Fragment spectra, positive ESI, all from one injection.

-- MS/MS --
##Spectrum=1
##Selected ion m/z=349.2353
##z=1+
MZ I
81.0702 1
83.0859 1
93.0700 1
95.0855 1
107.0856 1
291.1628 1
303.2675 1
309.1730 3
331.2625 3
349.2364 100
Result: Ion formula C21H33O4+; adduct and structure open. A better scan would help confirm this. Retention time: 246 s.

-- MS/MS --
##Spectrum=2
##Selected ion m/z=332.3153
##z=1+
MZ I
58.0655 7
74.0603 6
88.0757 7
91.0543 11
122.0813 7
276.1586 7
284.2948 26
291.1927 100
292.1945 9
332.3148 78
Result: Ion formula probably C19H42NO3+. A better scan would help confirm this. Retention time: 255 s.

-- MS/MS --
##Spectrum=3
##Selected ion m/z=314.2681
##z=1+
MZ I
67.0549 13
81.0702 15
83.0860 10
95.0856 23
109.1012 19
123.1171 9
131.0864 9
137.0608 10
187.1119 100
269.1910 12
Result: Ion formula C18H36NO3+; adduct and structure open. Much of the strong signal is not assigned to this ion. Retention time: 252 s.

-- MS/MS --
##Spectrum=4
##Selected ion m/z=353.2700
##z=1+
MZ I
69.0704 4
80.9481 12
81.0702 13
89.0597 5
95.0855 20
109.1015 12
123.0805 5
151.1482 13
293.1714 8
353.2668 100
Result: Ion formula probably C21H37O4+. Retention time: 259 s.
Annotated peaks: 353.2668 C21H37O4+ (precursor); 151.1482 C11H19+; 123.0805 C8H11O+; 109.1015 C8H13+; 95.0855 C7H11+; 81.0702 C6H9+; 69.0704 C5H9+

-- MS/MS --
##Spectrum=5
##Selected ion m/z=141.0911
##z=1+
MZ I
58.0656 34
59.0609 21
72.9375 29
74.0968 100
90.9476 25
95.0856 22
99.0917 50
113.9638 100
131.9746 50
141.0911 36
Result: Likely formula C8H12O2 ([M+H]+, ion C8H13O2+). Much of the strong signal is not assigned to this ion. Retention time: 263 s.

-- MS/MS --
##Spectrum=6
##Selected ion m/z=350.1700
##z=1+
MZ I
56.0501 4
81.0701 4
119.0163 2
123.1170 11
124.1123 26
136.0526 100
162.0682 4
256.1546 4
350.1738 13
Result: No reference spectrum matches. Ranked ion formulas (unconfirmed): C17H24N3O5+ 0.26. Fragments with one fitting formula: 124.1123 C8H14N+, 123.1170 C9H15+. Retention time: 264 s.

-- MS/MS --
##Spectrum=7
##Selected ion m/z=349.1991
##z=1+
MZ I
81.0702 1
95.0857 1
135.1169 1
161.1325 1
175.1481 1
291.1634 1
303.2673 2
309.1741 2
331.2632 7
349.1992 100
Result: Ion formula probably C20H29O5+. Another ion of the same compound would help confirm this. Retention time: 247 s.

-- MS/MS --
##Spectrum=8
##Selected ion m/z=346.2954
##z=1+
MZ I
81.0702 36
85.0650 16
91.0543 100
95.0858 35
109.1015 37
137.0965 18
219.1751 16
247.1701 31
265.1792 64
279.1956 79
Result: Ion formula C19H40NO4+; adduct and structure open. A better scan would help confirm this. Retention time: 257 s.
Annotated peaks: 137.0965 C9H13O+; 109.1015 C8H13+; 95.0858 C7H11+; 91.0543 C7H7+; 85.0650 C5H9O+; 81.0702 C6H9+

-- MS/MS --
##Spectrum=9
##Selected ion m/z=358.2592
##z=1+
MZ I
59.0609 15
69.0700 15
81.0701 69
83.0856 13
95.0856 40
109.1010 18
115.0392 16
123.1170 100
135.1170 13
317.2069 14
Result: Ion formula probably C19H36NO5+. Retention time: 255 s.
Annotated peaks: 135.1170 C10H15+; 123.1170 C9H15+; 115.0392 C5H7O3+; 109.1010 C8H13+; 95.0856 C7H11+; 83.0856 C6H11+; 81.0701 C6H9+; 69.0700 C5H9+

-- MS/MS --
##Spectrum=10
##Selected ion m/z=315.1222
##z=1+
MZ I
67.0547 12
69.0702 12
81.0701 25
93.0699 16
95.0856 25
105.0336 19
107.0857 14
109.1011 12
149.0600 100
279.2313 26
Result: Tentatively Diethylene glycol dibenzoate, O=C(OCCOCCOC(=O)c1ccccc1)c1ccccc1 (C18H18O5, [M+H]+). Retention time: 244 s.
Structure candidates for C18H18O5 [M+H]+, most likely first: Diethylene glycol dibenzoate, O=C(OCCOCCOC(=O)c1ccccc1)c1ccccc1 63%; none of these 37%
Annotated peaks: 149.0600 C9H9O2+; 109.1011 C8H13+; 107.0857 C8H11+; 105.0336 C7H5O+; 95.0856 C7H11+; 93.0699 C7H9+; 81.0701 C6H9+; 69.0702 C5H9+; 67.0547 C5H7+

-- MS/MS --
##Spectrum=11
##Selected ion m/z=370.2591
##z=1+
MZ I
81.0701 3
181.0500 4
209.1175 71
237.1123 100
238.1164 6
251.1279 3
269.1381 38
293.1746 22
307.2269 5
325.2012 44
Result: Ion formula probably C20H36NO5+. Retention time: 251 s.
Annotated peaks: 325.2012 C18H29O5+; 307.2269 C19H31O3+; 293.1746 C17H25O4+; 269.1381 C14H21O5+; 209.1175 C12H17O3+; 181.0500 C9H9O4+

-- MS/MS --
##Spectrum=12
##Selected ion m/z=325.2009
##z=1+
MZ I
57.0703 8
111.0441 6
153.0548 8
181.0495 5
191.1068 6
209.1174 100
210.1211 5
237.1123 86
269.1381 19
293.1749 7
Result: Likely formula C18H28O5 ([M+H]+, ion C18H29O5+). Retention time: 250 s.
Annotated peaks: 293.1749 C17H25O4+; 269.1381 C14H21O5+; 237.1123 C13H17O4+; 209.1174 C12H17O3+; 191.1068 C12H15O2+; 181.0495 C9H9O4+; 153.0548 C8H9O3+; 111.0441 C6H7O2+; 57.0703 C4H9+

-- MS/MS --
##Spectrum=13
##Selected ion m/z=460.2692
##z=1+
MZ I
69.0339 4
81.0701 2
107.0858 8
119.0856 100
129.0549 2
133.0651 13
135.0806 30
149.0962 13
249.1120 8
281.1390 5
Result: Ion formula probably C26H38NO6+. A better scan would help confirm this. Retention time: 250 s.
Annotated peaks: 281.1390 C15H21O5+; 249.1120 C14H17O4+; 149.0962 C10H13O+; 135.0806 C9H11O+; 133.0651 C9H9O+; 119.0856 C9H11+; 107.0858 C8H11+; 69.0339 C4H5O+

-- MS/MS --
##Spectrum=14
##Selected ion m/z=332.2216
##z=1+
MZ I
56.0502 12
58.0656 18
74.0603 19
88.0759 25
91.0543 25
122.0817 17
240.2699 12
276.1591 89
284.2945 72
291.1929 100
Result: Ion formula C20H30NO3+; adduct and structure open. Retention time: 254 s.
Annotated peaks: 276.1591 C16H22NO3+; 122.0817 C4H12NO3+; 91.0543 C7H7+; 88.0759 C4H10NO+; 74.0603 C3H8NO+; 58.0656 C3H8N+; 56.0502 C3H6N+

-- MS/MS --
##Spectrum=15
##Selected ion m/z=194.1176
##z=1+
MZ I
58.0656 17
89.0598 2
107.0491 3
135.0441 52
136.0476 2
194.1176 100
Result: Likely formula C11H16NO2 ([M]+, ion C11H16NO2+). Retention time: 258 s.
Structure candidates for C11H16NO2 [M]+, most likely first: (4-carboxyphenyl)methyl-trimethylazanium, C[N+](C)(C)Cc1ccc(C(=O)O)cc1 57%; (3-carboxyphenyl)methyl-trimethylazanium, C[N+](C)(C)Cc1cccc(C(=O)O)c1 6%; none of these 37%
Annotated peaks: 194.1176 C11H16NO2+ (precursor); 135.0441 C8H7O2+; 107.0491 C7H7O+; 58.0656 C3H8N+

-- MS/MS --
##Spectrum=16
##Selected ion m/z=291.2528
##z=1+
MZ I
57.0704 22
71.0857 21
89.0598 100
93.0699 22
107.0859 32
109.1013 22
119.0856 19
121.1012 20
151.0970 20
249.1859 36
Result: Likely formula C16H34O4 ([M+H]+, ion C16H35O4+). Retention time: 265 s.
Structure candidates for C16H34O4 [M+H]+, most likely first: 2-[2-[2-(7-methylnonoxy)ethoxy]ethoxy]ethanol, CCC(C)CCCCCCOCCOCCOCCO 14%; 2-[2-(2-decoxyethoxy)ethoxy]ethanol, CCCCCCCCCCOCCOCCOCCO 7%; Luperox 101, CC(C)(C)OOC(C)(C)CCC(C)(C)OOC(C)(C)C 4%; 2-[2-(2-hydroxyethoxy)dodecoxy]ethanol, CCCCCCCCCCC(COCCO)OCCO 4%; 2-[2-[2-(2-methylnonoxy)ethoxy]ethoxy]ethanol, CCCCCCCC(C)COCCOCCOCCO 3%; none of these 68%
Annotated peaks: 151.0970 C6H15O4+; 121.1012 C9H13+; 119.0856 C9H11+; 109.1013 C8H13+; 107.0859 C8H11+; 93.0699 C7H9+; 71.0857 C5H11+; 57.0704 C4H9+

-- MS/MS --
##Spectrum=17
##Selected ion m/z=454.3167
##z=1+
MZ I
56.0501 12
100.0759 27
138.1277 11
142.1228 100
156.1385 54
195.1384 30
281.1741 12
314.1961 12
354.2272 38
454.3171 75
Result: Likely formula C25H43NO6 ([M+H]+, ion C25H44NO6+). Retention time: 249 s.
Annotated peaks: 454.3171 C25H44NO6+ (precursor); 354.2272 C19H32NO5+; 314.1961 C16H28NO5+; 281.1741 C16H25O4+; 195.1384 C12H19O2+; 156.1385 C9H18NO+; 142.1228 C8H16NO+; 138.1277 C9H16N+; 100.0759 C5H10NO+; 56.0501 C3H6N+

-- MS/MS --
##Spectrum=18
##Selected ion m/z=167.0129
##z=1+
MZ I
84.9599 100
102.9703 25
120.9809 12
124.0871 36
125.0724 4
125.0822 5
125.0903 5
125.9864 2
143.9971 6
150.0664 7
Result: Probably not a sample metabolite as such: calcium adduct ion, CaC5H7N2O2+. Retention time: 260 s.

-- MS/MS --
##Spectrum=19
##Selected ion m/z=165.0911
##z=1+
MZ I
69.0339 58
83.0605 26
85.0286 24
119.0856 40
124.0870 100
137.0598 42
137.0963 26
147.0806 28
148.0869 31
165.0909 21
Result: Ion formula C10H13O2+; adduct and structure open. Retention time: 256 s.
Annotated peaks: 165.0909 C10H13O2+ (precursor); 147.0806 C10H11O+; 137.0963 C9H13O+; 137.0598 C8H9O2+; 119.0856 C9H11+; 85.0286 C4H5O2+; 69.0339 C4H5O+

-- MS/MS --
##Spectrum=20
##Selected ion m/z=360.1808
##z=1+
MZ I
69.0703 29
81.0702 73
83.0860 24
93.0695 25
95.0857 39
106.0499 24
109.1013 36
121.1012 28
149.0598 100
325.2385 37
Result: Ion formula probably C20H26NO5+. Retention time: 243 s.
Annotated peaks: 149.0598 C9H9O2+; 121.1012 C9H13+; 109.1013 C8H13+; 106.0499 C3H8NO3+; 95.0857 C7H11+; 93.0695 C7H9+; 83.0860 C6H11+; 81.0702 C6H9+; 69.0703 C5H9+

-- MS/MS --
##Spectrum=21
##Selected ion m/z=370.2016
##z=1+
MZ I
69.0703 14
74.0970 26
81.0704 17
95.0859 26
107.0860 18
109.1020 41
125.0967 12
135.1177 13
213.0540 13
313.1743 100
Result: Ion formula probably C22H28NO4+. A better scan would help confirm this. Retention time: 262 s.
Annotated peaks: 213.0540 C13H9O3+; 135.1177 C10H15+; 125.0967 C8H13O+; 109.1020 C8H13+; 107.0860 C8H11+; 95.0859 C7H11+; 81.0704 C6H9+; 69.0703 C5H9+

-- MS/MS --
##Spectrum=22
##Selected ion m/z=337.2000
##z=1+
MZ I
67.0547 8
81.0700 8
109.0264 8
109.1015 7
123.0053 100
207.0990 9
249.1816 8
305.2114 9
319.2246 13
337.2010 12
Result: Ion formula C19H29O5+; adduct and structure open. A better scan would help confirm this. Retention time: 258 s.

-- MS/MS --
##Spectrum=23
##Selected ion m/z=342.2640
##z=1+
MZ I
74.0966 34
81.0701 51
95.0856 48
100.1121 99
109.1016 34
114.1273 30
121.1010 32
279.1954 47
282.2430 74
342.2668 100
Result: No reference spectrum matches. Ranked ion formulas (unconfirmed): C19H36NO4+ 0.84. If C19H36NO4+: main product ions: 282.2430 C17H32NO2+, 279.1954 C17H27O3+, 121.1010 C9H13+, 114.1273 C7H16N+, 109.1016 C8H13+, 100.1121 C6H14N+, 95.0856 C7H11+, 81.0701 C6H9+, 74.0966 C4H12N+. Precursor loses C2H4O2 to 282.2430. Retention time: 256 s.

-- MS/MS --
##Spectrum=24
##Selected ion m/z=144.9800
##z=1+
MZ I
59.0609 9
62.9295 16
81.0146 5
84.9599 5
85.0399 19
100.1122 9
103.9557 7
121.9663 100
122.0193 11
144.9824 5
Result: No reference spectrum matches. No formula scored well. Retention time: 243 s.

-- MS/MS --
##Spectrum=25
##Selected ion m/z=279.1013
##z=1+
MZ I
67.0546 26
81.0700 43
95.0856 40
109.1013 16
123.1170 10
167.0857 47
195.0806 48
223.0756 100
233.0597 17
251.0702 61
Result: Likely formula C18H14O3 ([M+H]+, ion C18H15O3+). Retention time: 262 s.
Structure candidates, most likely first: 2-ethoxy-3-phenylnaphthalene-1,4-dione, CCOC1=C(c2ccccc2)C(=O)c2ccccc2C1=O as [M+H]+ 49%; 2-ethoxy-6-phenylnaphthalene-1,4-dione, CCOC1=CC(=O)c2cc(-c3ccccc3)ccc2C1=O as [M+H]+ 7%; ethyl 2-[3-(2-hydroxyphenyl)prop-2-enoyl]benzoate, CCOC(=O)c1ccccc1C(=O)C=Cc1ccccc1O as [M+H-H2O]+ 4%; CCOC1=C(c2ccccc2)C(=O)C(=O)c2ccccc21 as [M+H]+ (in silico) 3%; none of these 37%
Annotated peaks: 251.0702 C16H11O3+; 233.0597 C16H9O2+; 223.0756 C15H11O2+; 195.0806 C14H11O+; 167.0857 C13H11+; 81.0700 C6H9+; 67.0546 C5H7+

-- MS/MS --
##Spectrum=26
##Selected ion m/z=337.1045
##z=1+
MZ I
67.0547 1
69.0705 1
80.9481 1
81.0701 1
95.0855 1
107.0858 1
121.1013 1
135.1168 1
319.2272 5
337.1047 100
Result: Likely formula C18H18O5 ([M+Na]+, ion C18H18NaO5+). A better scan would help confirm this. Retention time: 243 s.
Annotated peaks: 337.1047 C18H18NaO5+ (precursor); 135.1168 C10H15+; 121.1013 C9H13+; 107.0858 C8H11+; 95.0855 C7H11+; 81.0701 C6H9+; 69.0705 C5H9+; 67.0547 C5H7+

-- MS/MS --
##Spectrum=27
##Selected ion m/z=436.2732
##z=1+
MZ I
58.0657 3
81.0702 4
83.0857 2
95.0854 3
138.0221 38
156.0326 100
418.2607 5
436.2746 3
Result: Ion formula probably C21H42NO6S+. Retention time: 247 s.
Annotated peaks: 436.2746 C21H42NO6S+ (precursor); 418.2607 C21H40NO5S+; 156.0326 C3H10NO4S+; 138.0221 C3H8NO3S+

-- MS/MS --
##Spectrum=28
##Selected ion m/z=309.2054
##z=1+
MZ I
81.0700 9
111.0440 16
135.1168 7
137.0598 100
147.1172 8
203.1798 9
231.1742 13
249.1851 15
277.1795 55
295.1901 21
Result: Likely formula C18H28O4 ([M+H]+, ion C18H29O4+). Retention time: 247 s.
Annotated peaks: 295.1901 C17H27O4+; 277.1795 C17H25O3+; 249.1851 C16H25O2+; 231.1742 C16H23O+; 203.1798 C15H23+; 147.1172 C11H15+; 137.0598 C8H9O2+; 135.1168 C10H15+; 111.0440 C6H7O2+; 81.0700 C6H9+

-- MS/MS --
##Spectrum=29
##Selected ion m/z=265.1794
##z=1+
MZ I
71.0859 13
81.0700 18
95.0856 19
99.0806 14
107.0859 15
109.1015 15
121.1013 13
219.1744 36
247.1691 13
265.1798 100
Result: Ion formula C16H25O3+; adduct and structure open. A better scan would help confirm this. Retention time: 258 s.
Annotated peaks: 265.1798 C16H25O3+ (precursor); 247.1691 C16H23O2+; 219.1744 C15H23O+; 121.1013 C9H13+; 109.1015 C8H13+; 107.0859 C8H11+; 99.0806 C6H11O+; 95.0856 C7H11+; 81.0700 C6H9+; 71.0859 C5H11+

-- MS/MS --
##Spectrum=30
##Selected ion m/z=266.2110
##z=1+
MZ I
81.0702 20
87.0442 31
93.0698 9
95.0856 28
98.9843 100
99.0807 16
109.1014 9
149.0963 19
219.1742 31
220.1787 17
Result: Ion formula probably C16H28NO2+. Retention time: 257 s.
Annotated peaks: 219.1742 C15H23O+; 149.0963 C10H13O+; 109.1014 C8H13+; 99.0807 C6H11O+; 95.0856 C7H11+; 93.0698 C7H9+; 87.0442 C4H7O2+; 81.0702 C6H9+

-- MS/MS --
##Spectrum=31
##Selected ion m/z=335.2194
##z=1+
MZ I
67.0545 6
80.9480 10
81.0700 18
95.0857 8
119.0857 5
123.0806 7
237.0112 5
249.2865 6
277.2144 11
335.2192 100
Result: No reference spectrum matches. No formula scored well. Fragments with one fitting formula: 119.0857 C9H11+, 95.0857 C7H11+, 81.0700 C6H9+, 67.0545 C5H7+. Retention time: 259 s.

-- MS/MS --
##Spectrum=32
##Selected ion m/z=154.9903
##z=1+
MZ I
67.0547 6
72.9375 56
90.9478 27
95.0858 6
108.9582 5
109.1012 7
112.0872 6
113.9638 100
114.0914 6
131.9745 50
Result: Likely inorganic or metal-containing ion. Retention time: 262 s.

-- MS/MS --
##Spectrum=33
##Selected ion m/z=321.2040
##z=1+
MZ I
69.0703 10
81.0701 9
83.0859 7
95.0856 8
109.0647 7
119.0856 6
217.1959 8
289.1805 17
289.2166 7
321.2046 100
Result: Likely formula C19H28O4 ([M+H]+, ion C19H29O4+). A better scan would help confirm this. Retention time: 248 s.
Annotated peaks: 321.2046 C19H29O4+ (precursor); 289.1805 C18H25O3+; 217.1959 C16H25+; 119.0856 C9H11+; 109.0647 C7H9O+; 95.0856 C7H11+; 83.0859 C6H11+; 81.0701 C6H9+; 69.0703 C5H9+

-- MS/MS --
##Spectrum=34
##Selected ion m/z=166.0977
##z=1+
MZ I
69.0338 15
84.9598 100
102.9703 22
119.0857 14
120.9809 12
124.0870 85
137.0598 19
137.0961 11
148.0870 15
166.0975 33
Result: Ion formula probably C8H12N3O+. Retention time: 256 s.

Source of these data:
Source given for the study: environmental samples
MS platform: Q Exactive
Preparation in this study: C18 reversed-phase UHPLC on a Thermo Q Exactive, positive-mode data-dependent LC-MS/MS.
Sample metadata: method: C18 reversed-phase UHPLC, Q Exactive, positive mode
Study: EMP 500 Metabolomics
Accession: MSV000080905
